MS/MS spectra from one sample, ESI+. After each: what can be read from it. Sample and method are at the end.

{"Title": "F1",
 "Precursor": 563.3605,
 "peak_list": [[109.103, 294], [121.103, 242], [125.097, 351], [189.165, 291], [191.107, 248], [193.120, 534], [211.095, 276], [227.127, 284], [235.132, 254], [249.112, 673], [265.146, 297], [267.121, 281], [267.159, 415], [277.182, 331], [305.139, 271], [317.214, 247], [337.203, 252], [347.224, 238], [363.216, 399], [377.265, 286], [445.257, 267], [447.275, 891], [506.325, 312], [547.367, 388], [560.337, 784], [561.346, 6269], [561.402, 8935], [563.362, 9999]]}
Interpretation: Tentative composition C30H52NaO8+. A better scan would help confirm this. Much of the strong signal is not assigned to this ion. RT = 7.7 min

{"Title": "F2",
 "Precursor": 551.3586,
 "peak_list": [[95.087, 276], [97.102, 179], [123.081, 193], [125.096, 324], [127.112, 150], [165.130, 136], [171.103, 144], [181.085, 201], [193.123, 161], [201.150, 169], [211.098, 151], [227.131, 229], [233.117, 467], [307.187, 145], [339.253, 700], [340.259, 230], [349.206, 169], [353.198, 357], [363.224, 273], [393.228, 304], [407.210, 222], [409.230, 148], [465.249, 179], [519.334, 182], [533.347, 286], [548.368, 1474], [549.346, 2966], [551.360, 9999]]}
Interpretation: Fragments with one fitting formula: 97.102 C7H13+, 95.087 C7H11+. No formula scored well. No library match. RT = 7.7 min

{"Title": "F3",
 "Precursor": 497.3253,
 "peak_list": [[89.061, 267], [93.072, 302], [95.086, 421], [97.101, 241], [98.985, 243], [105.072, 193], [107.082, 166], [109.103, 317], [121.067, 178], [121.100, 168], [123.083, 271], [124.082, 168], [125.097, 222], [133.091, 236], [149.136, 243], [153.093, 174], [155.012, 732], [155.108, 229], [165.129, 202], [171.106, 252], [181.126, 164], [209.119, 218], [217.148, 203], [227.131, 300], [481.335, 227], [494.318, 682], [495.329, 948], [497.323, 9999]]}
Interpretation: Fragments with one fitting formula: 155.108 C9H15O2+, 97.101 C7H13+, 95.086 C7H11+, 93.072 C7H9+, 89.061 C4H9O2+. No formula scored well. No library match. RT = 7.7 min

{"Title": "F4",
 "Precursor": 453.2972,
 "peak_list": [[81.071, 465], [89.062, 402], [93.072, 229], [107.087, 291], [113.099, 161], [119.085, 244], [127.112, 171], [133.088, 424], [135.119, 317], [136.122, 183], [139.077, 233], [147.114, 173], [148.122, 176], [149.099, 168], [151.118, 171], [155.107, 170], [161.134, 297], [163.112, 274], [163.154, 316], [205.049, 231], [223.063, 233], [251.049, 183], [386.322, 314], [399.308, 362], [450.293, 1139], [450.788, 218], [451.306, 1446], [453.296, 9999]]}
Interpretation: Fragments with one fitting formula: 161.134 C12H17+, 135.119 C10H15+, 107.087 C8H11+, 89.062 C4H9O2+, 81.071 C6H9+. No formula scored well. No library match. RT = 7.9 min

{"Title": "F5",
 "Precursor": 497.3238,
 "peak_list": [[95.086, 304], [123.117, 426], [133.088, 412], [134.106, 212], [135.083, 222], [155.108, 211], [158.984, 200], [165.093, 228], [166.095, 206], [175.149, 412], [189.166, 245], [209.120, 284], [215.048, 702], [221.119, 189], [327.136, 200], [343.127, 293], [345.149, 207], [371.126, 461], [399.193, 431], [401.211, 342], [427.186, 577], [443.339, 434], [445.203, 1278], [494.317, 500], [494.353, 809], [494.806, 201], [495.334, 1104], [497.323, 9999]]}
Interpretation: Fragments with one fitting formula: 123.117 C9H15+, 95.086 C7H11+. No formula scored well. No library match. RT = 8.0 min

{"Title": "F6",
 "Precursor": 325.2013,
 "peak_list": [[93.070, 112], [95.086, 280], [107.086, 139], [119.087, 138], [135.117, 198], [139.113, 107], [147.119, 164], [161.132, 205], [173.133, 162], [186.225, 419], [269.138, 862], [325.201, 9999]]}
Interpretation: Precursor loses C4H8 to 269.138. Fragments with one fitting formula: 139.113 C9H15O+, 119.087 C9H11+, 107.086 C8H11+. No formula scored well. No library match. RT = 8.0 min

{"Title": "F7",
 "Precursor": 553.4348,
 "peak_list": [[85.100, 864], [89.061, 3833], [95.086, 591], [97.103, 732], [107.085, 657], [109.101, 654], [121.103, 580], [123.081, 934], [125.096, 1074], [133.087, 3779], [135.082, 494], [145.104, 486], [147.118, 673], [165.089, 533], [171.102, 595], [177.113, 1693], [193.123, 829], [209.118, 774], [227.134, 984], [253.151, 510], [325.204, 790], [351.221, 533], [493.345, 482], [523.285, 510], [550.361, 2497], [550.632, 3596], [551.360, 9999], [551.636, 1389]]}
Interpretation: Fragments with one fitting formula: 147.118 C11H15+, 121.103 C9H13+, 97.103 C7H13+, 89.061 C4H9O2+, 85.100 C6H13+. No formula scored well. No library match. RT = 8.0 min

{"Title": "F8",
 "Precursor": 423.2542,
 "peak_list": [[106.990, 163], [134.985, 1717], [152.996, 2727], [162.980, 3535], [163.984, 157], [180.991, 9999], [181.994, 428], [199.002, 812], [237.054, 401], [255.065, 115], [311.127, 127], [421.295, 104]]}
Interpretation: Tentatively dibutyl 2-dibutoxyphosphorylbutanedioate, CCCCOC(=O)CC(C(=O)OCCCC)P(=O)(OCCCC)OCCCC (C20H39O7P, [M+H]+). A better scan would help confirm this. Estimated probability 0.58. RT = 8.1 min.
Annotated peaks: m/z 237.054 C8H14O6P+; m/z 180.991 C4H6O6P+; m/z 162.980 C4H4O5P+; m/z 152.996 C3H6O5P+; m/z 134.985 C3H4O4P+
Ranked candidates for C20H39O7P [M+H]+: dibutyl 2-dibutoxyphosphorylbutanedioate, CCCCOC(=O)CC(C(=O)OCCCC)P(=O)(OCCCC)OCCCC: 0.58; none of these: 0.42

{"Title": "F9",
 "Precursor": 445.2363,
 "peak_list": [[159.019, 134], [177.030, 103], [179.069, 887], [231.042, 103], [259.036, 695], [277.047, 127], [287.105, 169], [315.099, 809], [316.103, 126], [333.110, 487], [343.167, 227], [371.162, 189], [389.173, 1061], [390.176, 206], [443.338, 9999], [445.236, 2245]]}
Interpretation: Tentative composition C20H39NaO7P+. Much of the strong signal is not assigned to this ion. RT = 8.1 min

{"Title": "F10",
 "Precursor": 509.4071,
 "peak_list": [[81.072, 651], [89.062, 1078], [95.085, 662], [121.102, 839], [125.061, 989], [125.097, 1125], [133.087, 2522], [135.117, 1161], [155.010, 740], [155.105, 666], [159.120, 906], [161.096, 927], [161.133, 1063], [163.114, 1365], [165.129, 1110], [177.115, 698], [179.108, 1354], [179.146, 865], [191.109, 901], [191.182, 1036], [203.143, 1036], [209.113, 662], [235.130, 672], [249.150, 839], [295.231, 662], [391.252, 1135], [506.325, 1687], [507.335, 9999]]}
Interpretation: Fragments with one fitting formula: 165.129 C11H17O+, 161.133 C12H17+. No formula scored well. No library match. RT = 8.1 min

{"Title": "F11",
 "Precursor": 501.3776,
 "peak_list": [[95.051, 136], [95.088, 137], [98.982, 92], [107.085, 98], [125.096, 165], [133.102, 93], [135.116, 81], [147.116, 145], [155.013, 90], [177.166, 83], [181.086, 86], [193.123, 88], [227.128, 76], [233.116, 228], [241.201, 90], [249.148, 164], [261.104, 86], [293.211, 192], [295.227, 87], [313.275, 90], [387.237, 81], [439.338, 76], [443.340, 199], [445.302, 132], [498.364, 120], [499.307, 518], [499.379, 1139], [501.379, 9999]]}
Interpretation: Fragments with one fitting formula: 133.102 C10H13+, 95.051 C6H7O+. No formula scored well. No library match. RT = 8.2 min

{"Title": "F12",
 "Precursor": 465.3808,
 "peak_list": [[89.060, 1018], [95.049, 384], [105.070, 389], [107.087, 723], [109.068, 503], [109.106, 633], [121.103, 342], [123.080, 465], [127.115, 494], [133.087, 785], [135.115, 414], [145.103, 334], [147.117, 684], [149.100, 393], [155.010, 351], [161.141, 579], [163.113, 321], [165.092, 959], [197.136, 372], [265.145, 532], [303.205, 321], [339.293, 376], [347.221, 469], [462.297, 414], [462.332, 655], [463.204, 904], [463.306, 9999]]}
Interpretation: Fragments with one fitting formula: 161.141 C6H17N4O+, 147.117 C11H15+, 107.087 C8H11+, 89.060 C4H9O2+. No formula scored well. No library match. RT = 8.2 min

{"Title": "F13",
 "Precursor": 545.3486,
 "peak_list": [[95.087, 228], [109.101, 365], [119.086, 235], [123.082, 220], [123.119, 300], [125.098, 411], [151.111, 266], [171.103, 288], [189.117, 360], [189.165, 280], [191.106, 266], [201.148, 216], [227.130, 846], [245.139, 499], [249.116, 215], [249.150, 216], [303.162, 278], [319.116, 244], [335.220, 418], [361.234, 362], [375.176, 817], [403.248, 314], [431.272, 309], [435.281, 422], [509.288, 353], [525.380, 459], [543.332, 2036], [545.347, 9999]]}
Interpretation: Fragments with one fitting formula: 123.082 C8H11O+, 95.087 C7H11+. No formula scored well. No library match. RT = 8.3 min

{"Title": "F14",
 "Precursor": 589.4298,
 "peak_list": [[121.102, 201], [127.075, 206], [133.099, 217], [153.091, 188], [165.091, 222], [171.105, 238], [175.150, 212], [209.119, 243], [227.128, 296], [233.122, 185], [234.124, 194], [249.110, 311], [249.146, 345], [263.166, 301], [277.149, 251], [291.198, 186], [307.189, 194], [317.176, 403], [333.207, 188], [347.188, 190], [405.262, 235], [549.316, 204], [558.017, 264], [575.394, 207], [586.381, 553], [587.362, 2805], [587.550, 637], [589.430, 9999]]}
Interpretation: Fragments with one fitting formula: 121.102 C9H13+. No formula scored well. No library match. RT = 8.3 min

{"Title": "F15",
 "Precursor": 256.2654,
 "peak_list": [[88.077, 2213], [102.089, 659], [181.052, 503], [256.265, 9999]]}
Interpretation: [M+H]+ of C16H33NO; a weak lead is Palmitamide, CCCCCCCCCCCCCCCC(N)=O or something close to it. Estimated probability 0.52. RT = 8.4 min.
Annotated peaks: m/z 256.265 C16H34NO+ precursor; m/z 88.077 C4H10NO+
Ranked candidates for C16H33NO [M+H]+: Palmitamide, CCCCCCCCCCCCCCCC(N)=O: 0.34; 4-Dodecylmorpholine, CCCCCCCCCCCCN1CCOCC1: 0.07; none of these: 0.59

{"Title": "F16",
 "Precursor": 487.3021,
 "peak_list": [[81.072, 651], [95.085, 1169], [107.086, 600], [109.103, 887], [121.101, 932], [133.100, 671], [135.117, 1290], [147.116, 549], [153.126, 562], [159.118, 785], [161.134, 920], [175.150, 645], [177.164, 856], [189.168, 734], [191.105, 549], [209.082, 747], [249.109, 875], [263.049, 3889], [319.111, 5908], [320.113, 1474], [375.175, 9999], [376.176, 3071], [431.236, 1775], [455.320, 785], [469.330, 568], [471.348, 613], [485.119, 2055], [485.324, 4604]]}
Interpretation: Tentatively CC(C)(C)c1cc2c(c(C(C)(C)C)c1)OP(=O)(O)Oc1c(cc(C(C)(C)C)cc1C(C)(C)C)C2 (C29H43O4P, [M+H]+). A better scan would help confirm this. Estimated probability 0.52. RT = 8.4 min.
Annotated peaks: m/z 431.236 C25H36O4P+; m/z 375.175 C21H28O4P+; m/z 319.111 C17H20O4P+; m/z 177.164 C13H21+; m/z 175.150 C13H19+; m/z 161.134 C12H17+; m/z 159.118 C12H15+; m/z 135.117 C10H15+; m/z 133.100 C10H13+; m/z 121.101 C9H13+; m/z 109.103 C8H13+; m/z 107.086 C8H11+; m/z 95.085 C7H11+
Ranked candidates for C29H43O4P [M+H]+: CC(C)(C)c1cc2c(c(C(C)(C)C)c1)OP(=O)(O)Oc1c(cc(C(C)(C)C)cc1C(C)(C)C)C2: 0.52; none of these: 0.48

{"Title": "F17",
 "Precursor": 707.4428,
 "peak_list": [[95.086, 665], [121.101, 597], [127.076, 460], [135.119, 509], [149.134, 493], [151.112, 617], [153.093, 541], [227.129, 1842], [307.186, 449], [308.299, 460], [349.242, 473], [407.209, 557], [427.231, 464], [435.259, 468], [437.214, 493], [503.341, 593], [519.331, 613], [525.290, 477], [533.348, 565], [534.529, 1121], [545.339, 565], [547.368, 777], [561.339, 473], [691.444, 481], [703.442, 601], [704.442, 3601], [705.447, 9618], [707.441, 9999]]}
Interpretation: Fragments with one fitting formula: 149.134 C11H17+, 135.119 C10H15+, 95.086 C7H11+. No formula scored well. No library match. RT = 8.4 min

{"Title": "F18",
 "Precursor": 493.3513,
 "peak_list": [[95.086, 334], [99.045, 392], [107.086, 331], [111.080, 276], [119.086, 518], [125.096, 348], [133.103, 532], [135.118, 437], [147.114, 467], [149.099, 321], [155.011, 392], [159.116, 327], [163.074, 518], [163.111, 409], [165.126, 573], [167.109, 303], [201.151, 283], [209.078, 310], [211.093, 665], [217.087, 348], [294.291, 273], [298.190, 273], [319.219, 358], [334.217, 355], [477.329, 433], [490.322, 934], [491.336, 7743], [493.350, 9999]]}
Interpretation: Fragments with one fitting formula: 135.118 C10H15+, 133.103 C10H13+, 119.086 C9H11+. No formula scored well. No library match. RT = 8.4 min

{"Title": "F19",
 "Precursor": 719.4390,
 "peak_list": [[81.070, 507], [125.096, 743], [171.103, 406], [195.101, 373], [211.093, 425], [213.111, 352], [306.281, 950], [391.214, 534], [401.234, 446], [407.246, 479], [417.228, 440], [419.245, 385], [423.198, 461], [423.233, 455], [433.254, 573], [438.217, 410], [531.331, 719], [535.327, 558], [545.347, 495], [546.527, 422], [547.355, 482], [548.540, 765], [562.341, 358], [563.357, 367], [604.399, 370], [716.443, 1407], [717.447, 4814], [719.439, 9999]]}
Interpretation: Fragments with one fitting formula: 81.070 C6H9+. No formula scored well. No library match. RT = 8.4 min

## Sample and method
Sample origin: Homo sapiens
Mass spectrometer: maXis
Study design: Untargeted metabolomics of human fecal and plasma samples, a subset of two larger datasets, matched between the two sample types.
Preparation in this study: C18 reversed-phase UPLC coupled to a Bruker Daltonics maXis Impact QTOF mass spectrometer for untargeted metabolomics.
Method: C18 RP-UPLC, Bruker maXis Impact
Data set: ONR Fecal match - ONR Plasma match
